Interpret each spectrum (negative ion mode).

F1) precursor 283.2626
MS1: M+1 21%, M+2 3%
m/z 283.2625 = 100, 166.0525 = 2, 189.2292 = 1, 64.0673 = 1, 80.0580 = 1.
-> Best ion formula, uncertain: C18H35O2-. RT 26.3 min. Collision energy 35.

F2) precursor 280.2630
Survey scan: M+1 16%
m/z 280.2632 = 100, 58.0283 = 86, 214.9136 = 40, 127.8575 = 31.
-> Best ion formula, uncertain: C18H34NO-. Some main peaks are unassigned, so the spectrum may be mixed. RT 26.4 min. Collision energy 35.

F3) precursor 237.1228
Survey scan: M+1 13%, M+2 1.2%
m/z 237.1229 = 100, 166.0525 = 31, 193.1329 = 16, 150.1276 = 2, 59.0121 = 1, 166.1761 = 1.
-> Best ion formula, uncertain: C12H17N2O3-. A better scan would help confirm this. RT 26.4 min. Collision energy 35.

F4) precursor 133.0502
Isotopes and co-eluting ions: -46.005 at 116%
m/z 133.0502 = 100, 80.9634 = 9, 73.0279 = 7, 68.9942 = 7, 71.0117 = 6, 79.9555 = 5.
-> Best ion formula, uncertain: C5H9O4-. RT 26.5 min. Collision energy 35.

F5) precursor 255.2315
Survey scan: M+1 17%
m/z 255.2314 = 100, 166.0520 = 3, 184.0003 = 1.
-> Best ion formula, uncertain: C16H31O2-. A better scan would help confirm this. RT 26.6 min. Collision energy 35.

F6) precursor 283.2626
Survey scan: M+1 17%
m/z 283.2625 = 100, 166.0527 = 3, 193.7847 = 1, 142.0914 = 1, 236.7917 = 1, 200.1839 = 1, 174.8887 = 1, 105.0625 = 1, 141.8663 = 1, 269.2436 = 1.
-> Ion C18H35O2-, likely [M-H]- of C18H36O2; structure open. RT 26.7 min. Collision energy 35.

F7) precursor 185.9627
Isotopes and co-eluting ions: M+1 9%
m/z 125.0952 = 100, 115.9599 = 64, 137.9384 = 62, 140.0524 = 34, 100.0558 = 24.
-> Likely inorganic or metal-containing ion. A better scan would help confirm this. Confidence 0.78. RT 26.7 min. Collision energy 35.

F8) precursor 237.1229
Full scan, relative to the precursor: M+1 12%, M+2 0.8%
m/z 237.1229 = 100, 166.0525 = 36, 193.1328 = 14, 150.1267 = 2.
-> Ion C12H17N2O3-, likely [M-H]- of C12H18N2O3; structure open. RT 26.8 min. Collision energy 35.

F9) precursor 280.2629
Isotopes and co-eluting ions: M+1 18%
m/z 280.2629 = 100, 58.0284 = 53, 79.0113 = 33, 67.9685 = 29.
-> Best ion formula, uncertain: C18H34NO-. RT 26.8 min. Collision energy 35.

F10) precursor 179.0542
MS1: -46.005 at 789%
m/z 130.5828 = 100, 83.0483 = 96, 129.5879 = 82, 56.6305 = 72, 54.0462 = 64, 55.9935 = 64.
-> Best ion formula, uncertain: C6H11O6-. This ion alone may not settle the call. Some main peaks are unassigned, so the spectrum may be mixed. RT 26.9 min. Collision energy 35.

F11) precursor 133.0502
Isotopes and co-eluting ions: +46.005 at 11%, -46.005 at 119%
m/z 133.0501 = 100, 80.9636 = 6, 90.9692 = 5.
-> The ion is C5H9O4-. A better scan would help confirm this. RT 27.0 min. Collision energy 35.

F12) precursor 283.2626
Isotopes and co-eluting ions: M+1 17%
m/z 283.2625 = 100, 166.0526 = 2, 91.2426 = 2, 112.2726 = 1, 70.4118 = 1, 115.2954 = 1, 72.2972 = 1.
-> The ion is C18H35O2-. A better scan would help confirm this. RT 27.1 min. Collision energy 35.

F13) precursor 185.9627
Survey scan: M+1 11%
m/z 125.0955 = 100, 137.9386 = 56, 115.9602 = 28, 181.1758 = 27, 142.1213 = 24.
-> Likely inorganic or metal-containing ion. A better scan would help confirm this. Confidence 0.78. RT 27.1 min. Collision energy 35.

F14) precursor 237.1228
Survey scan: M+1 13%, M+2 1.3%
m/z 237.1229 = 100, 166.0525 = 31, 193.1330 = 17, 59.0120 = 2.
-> Best ion formula, uncertain: C12H17N2O3-. A better scan would help confirm this. RT 27.2 min. Collision energy 35.

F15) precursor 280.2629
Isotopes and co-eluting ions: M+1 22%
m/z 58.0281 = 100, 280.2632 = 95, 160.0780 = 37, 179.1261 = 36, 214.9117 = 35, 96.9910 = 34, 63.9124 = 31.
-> Best ion formula, uncertain: C18H34NO-. A better scan would help confirm this. Some main peaks are unassigned, so the spectrum may be mixed. RT 27.3 min. Collision energy 35.

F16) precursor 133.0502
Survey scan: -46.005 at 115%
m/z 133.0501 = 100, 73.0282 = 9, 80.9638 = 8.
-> Best ion formula, uncertain: C5H9O4-. A better scan would help confirm this. RT 27.4 min. Collision energy 35.

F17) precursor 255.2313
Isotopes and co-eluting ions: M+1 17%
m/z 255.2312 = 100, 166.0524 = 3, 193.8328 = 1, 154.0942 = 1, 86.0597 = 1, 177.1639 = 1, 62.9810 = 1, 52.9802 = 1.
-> Best ion formula, uncertain: C16H31O2-. RT 27.4 min. Collision energy 35.

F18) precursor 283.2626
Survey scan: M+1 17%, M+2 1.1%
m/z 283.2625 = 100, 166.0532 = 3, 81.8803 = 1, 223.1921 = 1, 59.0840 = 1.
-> The ion is C18H35O2-. RT 27.5 min. Collision energy 35.

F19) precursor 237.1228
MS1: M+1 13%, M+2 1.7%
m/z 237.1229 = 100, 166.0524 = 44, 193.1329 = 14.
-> Best ion formula, uncertain: C12H17N2O3-. A better scan would help confirm this. RT 27.6 min. Collision energy 35.

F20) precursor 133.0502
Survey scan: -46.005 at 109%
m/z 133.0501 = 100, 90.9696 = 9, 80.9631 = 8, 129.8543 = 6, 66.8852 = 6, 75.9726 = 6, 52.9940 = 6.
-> Best ion formula, uncertain: C5H9O4-. RT 27.8 min. Collision energy 35.

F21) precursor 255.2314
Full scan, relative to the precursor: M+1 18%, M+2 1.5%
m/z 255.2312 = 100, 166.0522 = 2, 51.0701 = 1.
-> Best ion formula, uncertain: C16H31O2-. A better scan would help confirm this. RT 27.8 min. Collision energy 35.

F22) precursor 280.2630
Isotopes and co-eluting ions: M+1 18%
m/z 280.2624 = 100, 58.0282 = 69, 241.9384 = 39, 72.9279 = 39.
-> Best ion formula, uncertain: C18H34NO-. RT 27.8 min. Collision energy 35.

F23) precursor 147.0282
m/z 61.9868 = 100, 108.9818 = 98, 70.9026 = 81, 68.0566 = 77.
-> Likely inorganic or metal-containing ion. Confidence 0.65. The spectrum may be mixed. RT 27.9 min. Collision energy 35.

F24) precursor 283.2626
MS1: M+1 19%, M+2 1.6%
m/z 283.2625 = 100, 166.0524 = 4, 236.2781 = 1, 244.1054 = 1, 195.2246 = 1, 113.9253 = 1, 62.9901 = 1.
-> Best ion formula, uncertain: C18H35O2-. RT 27.9 min. Collision energy 35.

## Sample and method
Organism or sample type: Mus musculus
Instrument: Thermo Q Exactive Orbitrap
Study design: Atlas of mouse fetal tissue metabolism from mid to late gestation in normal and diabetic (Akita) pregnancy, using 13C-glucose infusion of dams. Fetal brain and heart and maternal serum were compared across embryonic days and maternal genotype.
Sample: health: normal pregnancy (euglycemic); material: fetal brain; treatment: 13C-glucose infusion of dam for 3 hours; genotype: wild type dam; time: embryonic day 12
Dataset: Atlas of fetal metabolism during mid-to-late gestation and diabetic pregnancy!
